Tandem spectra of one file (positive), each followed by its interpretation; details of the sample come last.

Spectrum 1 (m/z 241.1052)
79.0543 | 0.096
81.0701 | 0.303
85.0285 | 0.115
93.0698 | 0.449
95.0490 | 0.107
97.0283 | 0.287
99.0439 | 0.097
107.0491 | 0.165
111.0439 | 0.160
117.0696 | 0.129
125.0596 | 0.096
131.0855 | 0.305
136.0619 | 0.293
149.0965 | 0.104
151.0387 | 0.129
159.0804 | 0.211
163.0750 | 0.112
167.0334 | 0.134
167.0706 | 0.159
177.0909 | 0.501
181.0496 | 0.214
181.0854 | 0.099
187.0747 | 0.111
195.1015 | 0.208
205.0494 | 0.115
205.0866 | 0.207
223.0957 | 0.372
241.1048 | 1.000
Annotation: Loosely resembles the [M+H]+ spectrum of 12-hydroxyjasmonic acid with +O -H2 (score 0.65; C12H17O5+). Mass differences fit H2O to 223.0957, 3 H2O to 187.0747, C2H4O2 to 181.0854. By mass alone: 131.0855 C10H11+, 117.0696 C9H9+, 93.0698 C7H9+, 85.0285 C4H5O2+, 81.0701 C6H9+, 79.0543 C6H7+. Eluted at 91 s.

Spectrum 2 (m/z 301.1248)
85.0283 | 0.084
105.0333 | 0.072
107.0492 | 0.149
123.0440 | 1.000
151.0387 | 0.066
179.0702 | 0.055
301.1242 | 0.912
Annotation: Best ion formula, uncertain: C12H22NaO7+. Another ion of the same compound would help confirm this. Confidence 0.51. Eluted at 86 s.
Fragment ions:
301.1242 precursor
179.0702 C10H11O3+
151.0387 C8H7O3+
123.0440 C7H7O2+
107.0492 C7H7O+
105.0333 C7H5O+
85.0283 C4H5O2+

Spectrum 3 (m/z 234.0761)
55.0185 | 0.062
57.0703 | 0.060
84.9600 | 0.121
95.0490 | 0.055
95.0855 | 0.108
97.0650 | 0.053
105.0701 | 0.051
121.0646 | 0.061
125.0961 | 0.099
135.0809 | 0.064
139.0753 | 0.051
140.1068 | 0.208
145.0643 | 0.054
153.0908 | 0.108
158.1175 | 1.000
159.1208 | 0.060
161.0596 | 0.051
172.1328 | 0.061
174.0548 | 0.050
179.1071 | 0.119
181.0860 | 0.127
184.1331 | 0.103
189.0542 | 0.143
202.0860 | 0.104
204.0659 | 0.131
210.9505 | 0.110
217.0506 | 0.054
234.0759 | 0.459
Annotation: Best ion formula, uncertain: C12H12NO4+. Another ion of the same compound would help confirm this. Much of the strong signal is not assigned to this ion. Eluted at 85 s.

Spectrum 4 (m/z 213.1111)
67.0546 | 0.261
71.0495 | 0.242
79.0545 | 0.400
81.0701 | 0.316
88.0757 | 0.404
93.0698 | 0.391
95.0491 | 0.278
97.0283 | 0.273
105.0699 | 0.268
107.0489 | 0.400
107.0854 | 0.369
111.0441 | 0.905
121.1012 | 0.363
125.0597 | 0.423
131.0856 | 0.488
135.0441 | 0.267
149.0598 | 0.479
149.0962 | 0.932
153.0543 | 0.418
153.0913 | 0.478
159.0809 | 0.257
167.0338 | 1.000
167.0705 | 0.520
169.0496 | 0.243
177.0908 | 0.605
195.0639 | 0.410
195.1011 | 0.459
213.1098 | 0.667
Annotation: Mass differences fit 2 H2O to 177.0908, C2H6O to 167.0705, C2H4O2 to 153.0913, CH2O2 + H2O to 149.0962. By mass alone: 149.0962 C10H13O+, 121.1012 C9H13+, 107.0854 C8H11+, 105.0699 C8H9+, 93.0698 C7H9+, 88.0757 C4H10NO+, 81.0701 C6H9+, 79.0545 C6H7+, 71.0495 C4H7O+, 67.0546 C5H7+. Eluted at 84 s.

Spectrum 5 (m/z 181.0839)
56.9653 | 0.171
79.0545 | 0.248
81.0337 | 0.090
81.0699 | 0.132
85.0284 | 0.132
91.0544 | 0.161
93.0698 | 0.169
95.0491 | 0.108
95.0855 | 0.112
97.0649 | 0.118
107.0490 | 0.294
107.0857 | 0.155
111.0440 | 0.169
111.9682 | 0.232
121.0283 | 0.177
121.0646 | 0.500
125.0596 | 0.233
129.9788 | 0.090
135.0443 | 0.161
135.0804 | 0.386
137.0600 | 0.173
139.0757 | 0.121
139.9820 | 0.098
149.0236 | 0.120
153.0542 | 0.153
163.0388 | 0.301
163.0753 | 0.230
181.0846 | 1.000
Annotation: Best ion formula, uncertain: C8H14NaO3+. Confidence 0.78. Eluted at 87 s.
Fragment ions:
181.0846 precursor
139.0757 C8H11O2+
125.0596 C7H9O2+
121.0646 C8H9O+
111.0440 C6H7O2+
107.0857 C8H11+
107.0490 C7H7O+
97.0649 C6H9O+
95.0855 C7H11+
95.0491 C6H7O+
93.0698 C7H9+
91.0544 C7H7+
85.0284 C4H5O2+
81.0699 C6H9+
81.0337 C5H5O+
79.0545 C6H7+

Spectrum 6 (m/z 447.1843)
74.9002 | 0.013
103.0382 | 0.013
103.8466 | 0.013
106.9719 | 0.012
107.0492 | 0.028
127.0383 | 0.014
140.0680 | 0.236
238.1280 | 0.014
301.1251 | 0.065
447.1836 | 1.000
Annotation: Mass differences fit C6H10O4 to 301.1251. By mass alone: 103.0382 C4H7O3+. Eluted at 91 s.

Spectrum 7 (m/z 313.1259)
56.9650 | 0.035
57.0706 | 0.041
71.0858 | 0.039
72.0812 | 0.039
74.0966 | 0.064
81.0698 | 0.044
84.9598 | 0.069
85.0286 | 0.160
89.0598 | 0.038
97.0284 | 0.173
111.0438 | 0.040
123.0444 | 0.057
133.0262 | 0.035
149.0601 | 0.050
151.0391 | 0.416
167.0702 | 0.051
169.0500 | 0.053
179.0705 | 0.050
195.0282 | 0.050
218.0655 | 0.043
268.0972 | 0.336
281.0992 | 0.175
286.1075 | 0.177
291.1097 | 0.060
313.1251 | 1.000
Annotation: Best ion formula, uncertain: C13H22NaO7+. The call may need more than this one scan. Confidence 0.70. Eluted at 84 s.
Fragment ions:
313.1251 precursor
281.0992 C12H18NaO6+
179.0705 C10H11O3+
169.0500 C8H9O4+
167.0702 C9H11O3+
151.0391 C8H7O3+
149.0601 C9H9O2+
133.0262 C6H6NaO2+
123.0444 C7H7O2+
111.0438 C6H7O2+
97.0284 C5H5O2+
89.0598 C4H9O2+
85.0286 C4H5O2+
81.0698 C6H9+
71.0858 C5H11+
57.0706 C4H9+

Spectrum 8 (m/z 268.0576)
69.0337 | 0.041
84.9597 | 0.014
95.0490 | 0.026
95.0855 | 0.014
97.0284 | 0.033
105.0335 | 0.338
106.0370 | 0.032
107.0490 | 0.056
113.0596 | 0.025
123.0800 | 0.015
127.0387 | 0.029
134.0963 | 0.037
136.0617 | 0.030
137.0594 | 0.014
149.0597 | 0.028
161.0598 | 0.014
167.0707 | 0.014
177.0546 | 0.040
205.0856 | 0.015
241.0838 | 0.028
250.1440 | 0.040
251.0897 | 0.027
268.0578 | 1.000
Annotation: Formula candidates: C8H15NO7P+ 0.14. By mass alone: 69.0337 C4H5O+. Eluted at 87 s.

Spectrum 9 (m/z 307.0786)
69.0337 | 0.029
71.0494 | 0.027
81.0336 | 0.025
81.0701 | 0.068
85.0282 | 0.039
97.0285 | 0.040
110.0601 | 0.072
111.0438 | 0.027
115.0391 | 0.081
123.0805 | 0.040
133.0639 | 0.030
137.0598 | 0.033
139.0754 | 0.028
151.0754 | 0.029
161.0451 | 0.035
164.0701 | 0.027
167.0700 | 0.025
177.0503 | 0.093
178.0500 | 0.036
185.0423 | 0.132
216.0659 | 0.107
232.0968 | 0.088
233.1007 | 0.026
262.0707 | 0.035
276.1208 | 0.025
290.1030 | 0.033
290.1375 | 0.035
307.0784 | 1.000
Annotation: [M+Na]+ of C13H16O7; a weak lead is Helicid, O=Cc1ccc(OC2OC(CO)C(O)C(O)C2O)cc1 or something close to it. A better scan would help confirm this. Confidence 0.52. Eluted at 88 s.
Candidates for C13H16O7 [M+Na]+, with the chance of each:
Helicin, O=Cc1ccccc1OC1OC(CO)C(O)C(O)C1O (0.18)
Helicid, O=Cc1ccc(OC2OC(CO)C(O)C(O)C2O)cc1 (0.10)
Benzoyl-beta-D-glucoside, O=C(OC1OC(CO)C(O)C(O)C1O)c1ccccc1 (0.03)
none of these (0.69)
Fragment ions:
307.0784 precursor
185.0423 C6H10NaO5+
167.0700 C9H11O3+
161.0451 C6H9O5+
151.0754 C9H11O2+
139.0754 C8H11O2+
137.0598 C8H9O2+
133.0639 C9H9O+
123.0805 C8H11O+
115.0391 C5H7O3+
111.0438 C6H7O2+
97.0285 C5H5O2+
85.0282 C4H5O2+
81.0701 C6H9+
81.0336 C5H5O+
71.0494 C4H7O+
69.0337 C4H5O+

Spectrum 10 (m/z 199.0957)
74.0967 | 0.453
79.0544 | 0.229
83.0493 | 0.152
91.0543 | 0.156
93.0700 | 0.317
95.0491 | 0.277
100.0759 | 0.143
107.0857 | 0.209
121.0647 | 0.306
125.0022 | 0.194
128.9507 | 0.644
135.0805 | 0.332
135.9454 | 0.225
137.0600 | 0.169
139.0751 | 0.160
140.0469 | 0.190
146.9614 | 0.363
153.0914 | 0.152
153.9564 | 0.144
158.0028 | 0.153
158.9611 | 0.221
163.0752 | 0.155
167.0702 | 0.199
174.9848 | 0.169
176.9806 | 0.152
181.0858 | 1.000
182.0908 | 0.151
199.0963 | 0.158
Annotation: Likely formula C10H14O4 ([M+H]+, ion C10H15O4+). Confidence 0.88. Eluted at 83 s.
Fragment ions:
199.0963 precursor
181.0858 C10H13O3+
167.0702 C9H11O3+
163.0752 C10H11O2+
153.0914 C9H13O2+
140.0469 C7H8O3+•
139.0751 C8H11O2+
137.0600 C8H9O2+
135.0805 C9H11O+
121.0647 C8H9O+
107.0857 C8H11+
95.0491 C6H7O+
93.0700 C7H9+
91.0543 C7H7+
83.0493 C5H7O+
79.0544 C6H7+

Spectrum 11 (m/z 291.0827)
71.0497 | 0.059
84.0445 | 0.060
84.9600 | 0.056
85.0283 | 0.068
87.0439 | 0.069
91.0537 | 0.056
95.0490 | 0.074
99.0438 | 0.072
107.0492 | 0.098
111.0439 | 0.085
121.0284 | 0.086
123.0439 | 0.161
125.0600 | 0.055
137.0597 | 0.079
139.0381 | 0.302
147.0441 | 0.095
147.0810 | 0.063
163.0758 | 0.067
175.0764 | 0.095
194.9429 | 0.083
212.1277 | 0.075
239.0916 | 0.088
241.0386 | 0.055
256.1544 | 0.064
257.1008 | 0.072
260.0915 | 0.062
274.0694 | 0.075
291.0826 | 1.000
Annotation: Formula candidates: C11H19N2O3S2+ 0.15. By mass alone: 125.0600 C7H9O2+, 91.0537 C7H7+, 87.0439 C4H7O2+, 85.0283 C4H5O2+, 84.0445 C4H6NO+, 71.0497 C4H7O+. Eluted at 89 s.

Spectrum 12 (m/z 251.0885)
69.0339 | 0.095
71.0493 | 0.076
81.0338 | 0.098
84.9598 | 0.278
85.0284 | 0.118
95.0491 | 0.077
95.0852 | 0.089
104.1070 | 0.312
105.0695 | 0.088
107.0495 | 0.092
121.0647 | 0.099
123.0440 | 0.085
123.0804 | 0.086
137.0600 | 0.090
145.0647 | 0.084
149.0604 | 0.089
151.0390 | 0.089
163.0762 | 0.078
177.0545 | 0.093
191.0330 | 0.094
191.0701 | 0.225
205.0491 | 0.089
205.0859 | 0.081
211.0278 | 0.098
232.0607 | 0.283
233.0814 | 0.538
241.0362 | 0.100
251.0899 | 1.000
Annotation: Likely formula C11H16O5 ([M+Na]+, ion C11H16NaO5+). Another ion of the same compound would help confirm this. Confidence 0.91. Eluted at 85 s.
Fragment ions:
251.0899 precursor
191.0701 C11H11O3+
177.0545 C10H9O3+
163.0762 C10H11O2+
151.0390 C8H7O3+
149.0604 C9H9O2+
145.0647 C10H9O+
137.0600 C8H9O2+
123.0804 C8H11O+
123.0440 C7H7O2+
121.0647 C8H9O+
107.0495 C7H7O+
105.0695 C8H9+
95.0852 C7H11+
95.0491 C6H7O+
85.0284 C4H5O2+
81.0338 C5H5O+
71.0493 C4H7O+
69.0339 C4H5O+

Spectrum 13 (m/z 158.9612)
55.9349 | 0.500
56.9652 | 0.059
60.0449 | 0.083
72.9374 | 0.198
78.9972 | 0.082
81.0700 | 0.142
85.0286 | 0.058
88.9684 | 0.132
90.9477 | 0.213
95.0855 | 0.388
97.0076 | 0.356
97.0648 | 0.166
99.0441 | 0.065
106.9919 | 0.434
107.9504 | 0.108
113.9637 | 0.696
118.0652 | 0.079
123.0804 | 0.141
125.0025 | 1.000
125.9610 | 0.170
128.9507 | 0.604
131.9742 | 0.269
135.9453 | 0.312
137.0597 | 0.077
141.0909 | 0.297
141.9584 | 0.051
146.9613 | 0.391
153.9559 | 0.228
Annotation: Likely inorganic or metal-containing ion. Confidence 0.80. Eluted at 82 s.

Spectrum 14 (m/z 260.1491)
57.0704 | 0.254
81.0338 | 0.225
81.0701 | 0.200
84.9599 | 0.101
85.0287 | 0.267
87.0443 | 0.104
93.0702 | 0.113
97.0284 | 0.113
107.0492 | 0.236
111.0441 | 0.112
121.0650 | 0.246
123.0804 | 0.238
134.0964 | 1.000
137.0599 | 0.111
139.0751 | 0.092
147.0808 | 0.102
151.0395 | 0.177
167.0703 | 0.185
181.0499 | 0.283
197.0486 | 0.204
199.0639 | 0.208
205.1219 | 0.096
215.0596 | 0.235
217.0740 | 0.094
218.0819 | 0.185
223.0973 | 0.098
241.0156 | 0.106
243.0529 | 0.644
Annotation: Best ion formula, uncertain: C12H22NO5+. Confidence 0.78. Eluted at 88 s.
Fragment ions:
167.0703 C9H11O3+
147.0808 C10H11O+
139.0751 C8H11O2+
137.0599 C8H9O2+
123.0804 C8H11O+
121.0650 C8H9O+
111.0441 C6H7O2+
107.0492 C7H7O+
97.0284 C5H5O2+
93.0702 C7H9+
87.0443 C4H7O2+
85.0287 C4H5O2+
81.0701 C6H9+
81.0338 C5H5O+
57.0704 C4H9+

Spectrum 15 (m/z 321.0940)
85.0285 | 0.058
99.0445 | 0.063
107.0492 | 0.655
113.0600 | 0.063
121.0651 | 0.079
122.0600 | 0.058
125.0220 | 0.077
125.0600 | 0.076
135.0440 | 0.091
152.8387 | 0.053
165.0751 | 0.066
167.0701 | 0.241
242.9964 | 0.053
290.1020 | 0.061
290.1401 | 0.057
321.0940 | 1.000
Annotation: Best ion formula, uncertain: C14H18NaO7+. Another ion of the same compound would help confirm this. Confidence 0.68. Eluted at 88 s.
Fragment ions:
321.0940 precursor
167.0701 C9H11O3+
165.0751 C6H13O5+
135.0440 C8H7O2+
125.0600 C7H9O2+
121.0651 C8H9O+
113.0600 C6H9O2+
107.0492 C7H7O+
99.0445 C5H7O2+
85.0285 C4H5O2+

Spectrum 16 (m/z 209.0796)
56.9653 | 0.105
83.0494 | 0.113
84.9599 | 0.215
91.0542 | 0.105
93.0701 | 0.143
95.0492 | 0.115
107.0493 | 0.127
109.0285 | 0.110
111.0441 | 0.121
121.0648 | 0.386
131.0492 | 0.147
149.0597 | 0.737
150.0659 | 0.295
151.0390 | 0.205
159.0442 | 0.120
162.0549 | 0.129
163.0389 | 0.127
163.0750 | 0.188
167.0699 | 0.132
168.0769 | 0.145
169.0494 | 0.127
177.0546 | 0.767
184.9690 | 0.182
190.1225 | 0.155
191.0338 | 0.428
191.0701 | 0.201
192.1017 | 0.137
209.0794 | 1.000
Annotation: Best ion formula, uncertain: C11H13O4+. Confidence 0.86. Eluted at 90 s.
Candidates, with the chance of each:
Genipin, COC(=O)C1=COC(O)C2C(CO)=CCC12 as [M+H-H2O]+ (0.26)
COC(=O)C1=COC2OCC3=CCC1C32 as [M+H]+ (0.10)
Sinapaldehyde, COc1cc(C=CC=O)cc(OC)c1O as [M+H]+ (0.07)
none of these (0.57)
Fragment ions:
209.0794 precursor
191.0701 C11H11O3+
177.0546 C10H9O3+
169.0494 C8H9O4+
167.0699 C9H11O3+
163.0750 C10H11O2+
163.0389 C9H7O3+
159.0442 C10H7O2+
151.0390 C8H7O3+
149.0597 C9H9O2+
131.0492 C9H7O+
121.0648 C8H9O+
111.0441 C6H7O2+
109.0285 C6H5O2+
107.0493 C7H7O+
95.0492 C6H7O+
93.0701 C7H9+
91.0542 C7H7+
83.0494 C5H7O+

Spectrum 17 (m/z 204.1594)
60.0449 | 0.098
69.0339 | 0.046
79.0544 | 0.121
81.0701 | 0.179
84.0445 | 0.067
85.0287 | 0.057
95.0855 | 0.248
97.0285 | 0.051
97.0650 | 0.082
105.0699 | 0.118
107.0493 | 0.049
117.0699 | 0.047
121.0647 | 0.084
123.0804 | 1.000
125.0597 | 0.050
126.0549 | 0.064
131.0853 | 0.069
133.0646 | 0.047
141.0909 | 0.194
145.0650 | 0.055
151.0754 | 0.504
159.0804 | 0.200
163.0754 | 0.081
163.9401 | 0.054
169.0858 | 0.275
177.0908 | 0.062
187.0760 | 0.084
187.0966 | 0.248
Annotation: Likely formula C10H18O3 ([M+NH4]+, ion C10H22NO3+). Confidence 0.75. Eluted at 85 s.
Fragment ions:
141.0909 C8H13O2+
123.0804 C8H11O+
107.0493 C7H7O+
105.0699 C8H9+
97.0650 C6H9O+
97.0285 C5H5O2+
95.0855 C7H11+
85.0287 C4H5O2+
81.0701 C6H9+
79.0544 C6H7+
69.0339 C4H5O+

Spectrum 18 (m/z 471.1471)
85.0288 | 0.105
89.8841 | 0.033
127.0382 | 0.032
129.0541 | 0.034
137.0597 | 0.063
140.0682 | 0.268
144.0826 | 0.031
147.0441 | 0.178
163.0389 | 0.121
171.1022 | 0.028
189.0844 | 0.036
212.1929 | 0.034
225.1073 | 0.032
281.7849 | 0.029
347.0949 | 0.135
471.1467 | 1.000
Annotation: Best ion formula, uncertain: C19H28NaO12+. Confidence 0.61. Eluted at 89 s.
Candidates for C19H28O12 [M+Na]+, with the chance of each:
COc1ccccc1OC1OC(CO)C(OC2OC(CO)C(O)C(O)C2O)C(O)C1O (0.08)
Orcinol gentiobioside, Cc1cc(O)cc(OC2OC(COC3OC(CO)C(O)C(O)C3O)C(O)C(O)C2O)c1 (0.03)
COc1ccccc1OC1OC(COC2OC(CO)C(O)C(O)C2O)C(O)C(O)C1O (0.03)
none of these (0.86)
Fragment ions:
471.1467 precursor
347.0949 C12H20NaO10+
171.1022 C9H15O3+
163.0389 C9H7O3+
147.0441 C9H7O2+
137.0597 C8H9O2+
129.0541 C6H9O3+
127.0382 C6H7O3+
85.0288 C4H5O2+

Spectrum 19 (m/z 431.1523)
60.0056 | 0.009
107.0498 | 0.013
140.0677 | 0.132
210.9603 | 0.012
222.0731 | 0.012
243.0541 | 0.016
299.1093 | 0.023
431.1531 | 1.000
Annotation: Mass differences fit C5H8O4 to 299.1093. By mass alone: 107.0498 C7H7O+. Eluted at 87 s.

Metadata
Source: Mus musculus
MS platform: Q Exactive
Preparation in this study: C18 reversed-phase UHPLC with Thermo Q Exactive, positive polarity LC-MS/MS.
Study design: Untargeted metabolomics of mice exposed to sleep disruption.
Treatment: sleep disruption (group not specified)
Method: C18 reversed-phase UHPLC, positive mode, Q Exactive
Strain: C57BL/6N
Study: ONR MouseStudy
